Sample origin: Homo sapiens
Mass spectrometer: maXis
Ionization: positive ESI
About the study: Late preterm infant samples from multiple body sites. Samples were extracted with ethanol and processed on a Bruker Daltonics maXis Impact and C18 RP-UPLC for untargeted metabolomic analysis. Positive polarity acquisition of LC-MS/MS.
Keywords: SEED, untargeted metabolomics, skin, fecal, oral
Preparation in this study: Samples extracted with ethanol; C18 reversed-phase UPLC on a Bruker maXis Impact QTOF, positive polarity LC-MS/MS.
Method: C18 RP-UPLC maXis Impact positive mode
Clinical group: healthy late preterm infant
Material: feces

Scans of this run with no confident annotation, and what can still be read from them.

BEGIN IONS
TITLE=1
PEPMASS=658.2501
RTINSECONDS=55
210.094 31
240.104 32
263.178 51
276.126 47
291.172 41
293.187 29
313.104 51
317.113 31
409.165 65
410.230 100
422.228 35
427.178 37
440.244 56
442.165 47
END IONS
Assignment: Ion C28H40N3O15+, likely [M+H]+ of C28H39N3O15; structure open. This scan alone may not settle the call. Estimated probability 0.81.
Peaks: m/z 210.094 C14H12NO+ | m/z 240.104 C15H14NO2+ | m/z 293.187 C16H25N2O3+ | m/z 317.113 C16H17N2O5+ | m/z 422.228 C21H32N3O6+ | m/z 442.165 C15H28N3O12+

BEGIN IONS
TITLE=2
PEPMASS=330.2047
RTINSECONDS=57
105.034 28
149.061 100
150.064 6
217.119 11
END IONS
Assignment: Best ion formula, uncertain: C15H28N3O5+. Another ion of the same compound would help confirm this. Estimated probability 0.71.
Peaks: m/z 105.034 C7H5O+ | m/z 149.061 C9H9O2+ loss of C6H19N3O3 | m/z 217.119 C9H17N2O4+ loss of C6H11NO

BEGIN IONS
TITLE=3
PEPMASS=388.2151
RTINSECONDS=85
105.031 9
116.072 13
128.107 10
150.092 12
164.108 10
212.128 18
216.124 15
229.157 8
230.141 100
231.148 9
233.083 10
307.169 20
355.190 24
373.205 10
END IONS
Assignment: Small ions: 116.072 C5H10NO2+.

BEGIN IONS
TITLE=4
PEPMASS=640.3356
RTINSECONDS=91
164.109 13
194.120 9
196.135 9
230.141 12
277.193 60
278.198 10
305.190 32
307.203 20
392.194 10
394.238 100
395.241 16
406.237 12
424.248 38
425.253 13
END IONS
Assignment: Ranked ion formulas (unconfirmed): C32H50NO12+ 0.50. Under C32H50NO12+: assigned ions: 392.194 C17H30NO9+, 307.203 C22H27O+, 305.190 C22H25O+, 277.193 C21H25+, 230.141 C11H20NO4+, 196.135 C11H18NO2+, 194.120 C11H16NO2+, 164.109 C10H14NO+.

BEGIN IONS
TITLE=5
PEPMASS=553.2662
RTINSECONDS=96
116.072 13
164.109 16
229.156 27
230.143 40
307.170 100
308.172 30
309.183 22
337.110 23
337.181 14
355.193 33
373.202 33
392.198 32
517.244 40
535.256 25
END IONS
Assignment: Losses from the precursor: H2O to 535.256, 2 H2O to 517.244, C6H12O6 to 373.202, C12H20O10 to 229.156. Small ions: 116.072 C5H10NO2+. Ranked ion formulas (unconfirmed): C29H37N4O7+ 0.22.

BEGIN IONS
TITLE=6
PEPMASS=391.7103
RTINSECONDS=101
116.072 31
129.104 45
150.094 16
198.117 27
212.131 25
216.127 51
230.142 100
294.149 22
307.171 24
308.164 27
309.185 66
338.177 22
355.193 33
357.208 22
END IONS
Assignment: Small ions: 129.104 C6H13N2O+, 116.072 C5H10NO2+.

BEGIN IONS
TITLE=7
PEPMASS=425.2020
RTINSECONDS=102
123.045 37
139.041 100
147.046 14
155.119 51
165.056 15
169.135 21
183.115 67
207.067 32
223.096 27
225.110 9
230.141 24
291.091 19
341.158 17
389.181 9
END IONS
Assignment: Ion C25H29O6+, likely [M+H]+ of C25H28O6; structure open. Estimated probability 0.72.
Peaks: m/z 123.045 C7H7O2+ | m/z 139.041 C7H7O3+ | m/z 147.046 C9H7O2+ | m/z 165.056 C9H9O3+ | m/z 183.115 C14H15+ | m/z 207.067 C11H11O4+ | m/z 223.096 C12H15O4+ | m/z 341.158 C24H21O2+ loss of CH8O4

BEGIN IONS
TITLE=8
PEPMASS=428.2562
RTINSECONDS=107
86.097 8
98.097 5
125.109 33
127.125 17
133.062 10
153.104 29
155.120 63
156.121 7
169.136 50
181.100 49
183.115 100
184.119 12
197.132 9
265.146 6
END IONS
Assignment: Ion C19H34N5O6+, likely [M+H]+ of C19H33N5O6; structure open. Likely class: Carboxylic acids and derivatives. This scan alone may not settle the call. Estimated probability 0.79.
Peaks: m/z 86.097 C5H12N+ | m/z 98.097 C6H12N+ | m/z 125.109 C7H13N2+ | m/z 127.125 C7H15N2+ | m/z 133.062 C4H9N2O3+ | m/z 153.104 C8H13N2O+ | m/z 169.136 C9H17N2O+ | m/z 197.132 C15H17+

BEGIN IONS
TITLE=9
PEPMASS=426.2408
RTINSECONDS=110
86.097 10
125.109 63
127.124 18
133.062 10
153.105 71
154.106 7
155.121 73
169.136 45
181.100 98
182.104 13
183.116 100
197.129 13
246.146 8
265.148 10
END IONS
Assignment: Small ions: 127.124 C7H15N2+, 125.109 C7H13N2+, 86.097 C5H12N+.

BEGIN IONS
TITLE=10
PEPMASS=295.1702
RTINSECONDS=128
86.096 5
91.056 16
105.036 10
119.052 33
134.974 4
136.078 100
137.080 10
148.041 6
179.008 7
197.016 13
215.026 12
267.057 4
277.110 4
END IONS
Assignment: Ranked ion formulas (unconfirmed): C12H27N2O4S+ 0.24.

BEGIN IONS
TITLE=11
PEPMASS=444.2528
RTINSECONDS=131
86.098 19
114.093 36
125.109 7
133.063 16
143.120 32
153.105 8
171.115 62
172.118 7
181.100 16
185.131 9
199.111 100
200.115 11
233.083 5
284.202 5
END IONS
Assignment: Small ions: 143.120 C7H15N2O+, 125.109 C7H13N2+, 114.093 C6H12NO+, 86.098 C5H12N+. Commonly read as 86.098 (leucine or isoleucine immonium), though other structures fit.

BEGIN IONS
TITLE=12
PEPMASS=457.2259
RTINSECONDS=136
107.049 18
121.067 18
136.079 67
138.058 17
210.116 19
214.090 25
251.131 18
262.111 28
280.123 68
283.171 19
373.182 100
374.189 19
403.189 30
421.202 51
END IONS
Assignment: Losses from the precursor: 2 H2O to 421.202. Ranked ion formulas (unconfirmed): C24H33N4O3S+ 0.09.

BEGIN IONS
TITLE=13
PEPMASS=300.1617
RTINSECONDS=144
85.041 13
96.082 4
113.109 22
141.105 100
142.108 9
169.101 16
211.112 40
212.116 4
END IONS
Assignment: Small ions: 113.109 C6H13N2+, 85.041 C3H5N2O+.

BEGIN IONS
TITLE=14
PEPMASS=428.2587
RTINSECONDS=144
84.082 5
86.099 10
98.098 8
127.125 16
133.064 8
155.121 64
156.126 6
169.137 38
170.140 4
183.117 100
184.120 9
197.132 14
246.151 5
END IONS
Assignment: Best ion formula, uncertain: C20H35N4O6+. The selected precursor is its M+1 isotope peak. Estimated probability 0.69.

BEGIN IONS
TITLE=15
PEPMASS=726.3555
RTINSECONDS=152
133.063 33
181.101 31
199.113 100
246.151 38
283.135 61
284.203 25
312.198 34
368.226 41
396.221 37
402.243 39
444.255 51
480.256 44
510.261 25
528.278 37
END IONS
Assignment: No annotation.
